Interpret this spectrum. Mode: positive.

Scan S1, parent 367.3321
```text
Ion at 72.0813, int. 46 <C4H10N+>
Ion at 81.0702, int. 7 <C6H9+>
Ion at 107.0858, int. 9 <C8H11+>
Ion at 109.1008, int. 6 <C8H13+>
Ion at 147.1164, int. 7 <C11H15+>
Ion at 170.8841, int. 7
Ion at 227.1803, int. 8
Ion at 332.2954, int. 6 <C22H38NO+ loss of H2O + NH3>
Ion at 350.3053, int. 56 <C22H40NO2+ loss of NH3>
Ion at 367.3340, int. 100 <C22H43N2O2+ precursor>
```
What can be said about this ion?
Tentatively the lipid FA 18:2;O amide of putrescine (C22H42N2O2, [M+H]+). RT = 293 s

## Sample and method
Organism or sample type: Rattus norvegicus
MS platform: Q Exactive
Preparation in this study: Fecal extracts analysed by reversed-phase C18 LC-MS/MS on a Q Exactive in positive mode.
Treatment: control diet
Material: feces
Dataset: ONR Primary - Rat - fecal
MassIVE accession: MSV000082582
